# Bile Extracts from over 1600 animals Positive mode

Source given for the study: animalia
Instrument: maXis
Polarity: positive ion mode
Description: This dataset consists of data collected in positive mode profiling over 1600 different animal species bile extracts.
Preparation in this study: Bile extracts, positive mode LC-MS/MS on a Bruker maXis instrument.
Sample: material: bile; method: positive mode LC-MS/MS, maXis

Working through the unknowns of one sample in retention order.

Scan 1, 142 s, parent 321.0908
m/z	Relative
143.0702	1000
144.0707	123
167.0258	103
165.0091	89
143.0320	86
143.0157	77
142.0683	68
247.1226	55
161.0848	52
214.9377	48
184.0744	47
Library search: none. Formula candidates: C15H17N2O4S+ (88% of fragment height).

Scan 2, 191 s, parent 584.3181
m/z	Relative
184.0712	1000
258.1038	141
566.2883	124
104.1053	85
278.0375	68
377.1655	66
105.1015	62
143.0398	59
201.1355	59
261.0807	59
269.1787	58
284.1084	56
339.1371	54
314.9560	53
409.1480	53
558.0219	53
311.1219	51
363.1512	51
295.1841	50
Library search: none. No formula scored well. Small ions: 105.1015 C4H13N2O+, 104.1053 C5H14NO+.

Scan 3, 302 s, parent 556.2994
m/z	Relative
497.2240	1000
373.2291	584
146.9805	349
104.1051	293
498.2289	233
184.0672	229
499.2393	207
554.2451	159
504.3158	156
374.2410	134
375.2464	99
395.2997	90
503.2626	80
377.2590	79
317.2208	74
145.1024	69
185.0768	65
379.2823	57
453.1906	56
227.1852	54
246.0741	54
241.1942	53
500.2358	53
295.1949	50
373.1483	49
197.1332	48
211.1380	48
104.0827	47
Probably PC 18:2, C26H48NO8P, as [M+Na]+. This scan alone may not settle the call.
Assigned peaks: 499.2393: C23H41NaO8P+ | 497.2240: C23H39NaO8P+ | 197.1332: C15H17+ | 185.0768: C7H14NaO4+ | 146.9805: C2H5NaO4P+ | 145.1024: C11H13+

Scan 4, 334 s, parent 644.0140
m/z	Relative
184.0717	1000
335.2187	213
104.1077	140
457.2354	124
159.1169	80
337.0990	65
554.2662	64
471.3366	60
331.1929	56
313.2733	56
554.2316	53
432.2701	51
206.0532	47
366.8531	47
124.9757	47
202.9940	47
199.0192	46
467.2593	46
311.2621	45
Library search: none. No formula scored well. Small ions: 159.1169 C12H15+, 104.1077 C5H14NO+.

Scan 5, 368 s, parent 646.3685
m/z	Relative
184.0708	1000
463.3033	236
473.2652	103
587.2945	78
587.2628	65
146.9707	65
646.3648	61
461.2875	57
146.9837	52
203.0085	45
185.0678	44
Ion formula probably C30H58NNaO10P+. Another ion of the same compound would help confirm this.
Assigned peaks: 646.3648: C30H58NNaO10P+ (precursor) | 587.2945: C27H49NaO10P+ | 146.9837: C4H4O4P+

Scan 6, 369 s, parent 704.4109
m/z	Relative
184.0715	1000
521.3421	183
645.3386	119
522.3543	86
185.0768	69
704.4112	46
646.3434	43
Ion formula probably C33H64NNaO11P+.
Assigned peaks: 704.4112: C33H64NNaO11P+ (precursor) | 645.3386: C30H55NaO11P+

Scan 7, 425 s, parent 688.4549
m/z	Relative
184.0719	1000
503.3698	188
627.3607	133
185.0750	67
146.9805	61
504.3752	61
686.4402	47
Probably PS O-30:3, C36H66NO9P, as [M+H]+.
Assigned peaks: 503.3698: C31H51O5+

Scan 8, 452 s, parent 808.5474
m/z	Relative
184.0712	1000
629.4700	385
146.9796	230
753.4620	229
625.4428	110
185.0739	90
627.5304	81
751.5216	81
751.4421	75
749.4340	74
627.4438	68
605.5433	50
Ion C45H79NO9P+, likely [M+H]+ of C45H78NO9P; structure open.
Assigned peaks: 751.5216: C43H76O8P+

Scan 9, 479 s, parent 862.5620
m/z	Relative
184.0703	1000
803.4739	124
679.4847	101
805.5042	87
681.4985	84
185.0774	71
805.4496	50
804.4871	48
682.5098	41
Ion formula probably C46H82NNaO10P+. Another ion of the same compound would help confirm this.
Assigned peaks: 805.5042: C43H75NaO10P+ | 803.4739: C43H73NaO10P+ | 185.0774: C7H14NaO4+

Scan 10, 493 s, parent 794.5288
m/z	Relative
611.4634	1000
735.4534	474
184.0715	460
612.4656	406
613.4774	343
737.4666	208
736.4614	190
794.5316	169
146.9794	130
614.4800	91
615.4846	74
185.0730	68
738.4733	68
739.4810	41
Ion formula probably C42H78NNaO9P+. Another ion of the same compound would help confirm this.
Assigned peaks: 794.5316: C42H78NNaO9P+ (precursor) | 739.4810: C39H73NaO9P+ | 738.4733: C38H70NNaO9P+ | 737.4666: C39H71NaO9P+ | 735.4534: C39H69NaO9P+

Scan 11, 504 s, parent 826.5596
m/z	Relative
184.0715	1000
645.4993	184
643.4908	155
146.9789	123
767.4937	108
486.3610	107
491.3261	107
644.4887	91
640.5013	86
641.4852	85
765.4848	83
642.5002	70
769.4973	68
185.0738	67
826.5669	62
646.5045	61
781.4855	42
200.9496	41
Ion formula probably C45H81NO10P+.
Assigned peaks: 826.5669: C45H81NO10P+ (precursor) | 769.4973: C42H74O10P+ | 491.3261: C29H48O4P+

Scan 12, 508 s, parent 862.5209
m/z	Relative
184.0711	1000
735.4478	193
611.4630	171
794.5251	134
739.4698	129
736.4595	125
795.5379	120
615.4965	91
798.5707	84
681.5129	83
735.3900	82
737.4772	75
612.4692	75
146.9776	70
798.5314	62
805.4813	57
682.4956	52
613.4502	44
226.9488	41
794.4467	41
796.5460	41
Ion formula probably C47H77NO11P+.
Assigned peaks: 735.3900: C39H60O11P+

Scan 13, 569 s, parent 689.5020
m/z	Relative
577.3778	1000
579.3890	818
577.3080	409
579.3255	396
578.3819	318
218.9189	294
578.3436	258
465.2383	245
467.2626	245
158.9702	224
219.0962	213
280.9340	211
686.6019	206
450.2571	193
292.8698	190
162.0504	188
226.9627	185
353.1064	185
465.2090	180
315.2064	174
Ion formula probably C45H70O3P+.

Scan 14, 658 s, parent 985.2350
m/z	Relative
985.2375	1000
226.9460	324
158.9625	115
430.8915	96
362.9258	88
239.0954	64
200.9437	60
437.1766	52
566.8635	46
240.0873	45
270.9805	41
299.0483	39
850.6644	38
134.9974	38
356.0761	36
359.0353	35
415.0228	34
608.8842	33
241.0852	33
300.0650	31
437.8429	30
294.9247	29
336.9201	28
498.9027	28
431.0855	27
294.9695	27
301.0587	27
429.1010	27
Reads as siloxane background ion. This scan alone may not settle the call.
